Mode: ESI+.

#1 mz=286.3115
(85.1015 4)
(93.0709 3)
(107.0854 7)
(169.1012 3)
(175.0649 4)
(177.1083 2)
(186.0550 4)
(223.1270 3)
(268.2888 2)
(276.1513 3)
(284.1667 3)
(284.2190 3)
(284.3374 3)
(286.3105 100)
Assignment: Tentative composition C18H40NO+. This scan alone may not settle the call. RT = 8.2 min

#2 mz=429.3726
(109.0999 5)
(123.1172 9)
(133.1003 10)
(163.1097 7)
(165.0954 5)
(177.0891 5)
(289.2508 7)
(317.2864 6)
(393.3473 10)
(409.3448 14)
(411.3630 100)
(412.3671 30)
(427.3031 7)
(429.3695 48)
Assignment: Likely formula C29H48O2 ([M+H]+, ion C29H49O2+). (p = 0.88). RT = 8.3 min.
Structure candidates for C29H48O2 [M+H]+, most likely first: 6% CC(C)CCCC(C)C1CCC2C3CC=C4C(C)(C)C(O)CCC4(C)C3C(=O)CC12C | 3% 1alpha-Hydroxyvitamin D5, C=C1C(=CC=C2CCCC3(C)C2CCC3C(C)CCC(CC)C(C)C)CC(O)CC1O | 3% CC(C)=CCCC(C)C1C(O)CC2C3CC=C4C(C)(C)C(O)CCC4(C)C3CCC21C | 88% something else
Peaks: m/z 429.3695 precursor | m/z 411.3630 C29H47O+ loss of H2O | m/z 289.2508 C20H33O+ | m/z 133.1003 C10H13+ | m/z 123.1172 C9H15+

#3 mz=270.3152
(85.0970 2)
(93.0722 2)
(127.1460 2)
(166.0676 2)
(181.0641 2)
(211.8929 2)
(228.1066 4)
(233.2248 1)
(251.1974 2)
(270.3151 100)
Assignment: Tentative composition C18H40N+. RT = 8.3 min

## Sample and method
Source: Homo sapiens
Mass spectrometer: maXis
Preparation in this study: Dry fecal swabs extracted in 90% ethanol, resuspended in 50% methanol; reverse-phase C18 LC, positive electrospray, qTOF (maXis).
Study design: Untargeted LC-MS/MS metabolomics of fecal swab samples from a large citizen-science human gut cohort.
Material: feces
Extract: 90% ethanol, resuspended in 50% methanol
Data set: AmericanGut3K dataset
Keywords: Fecal
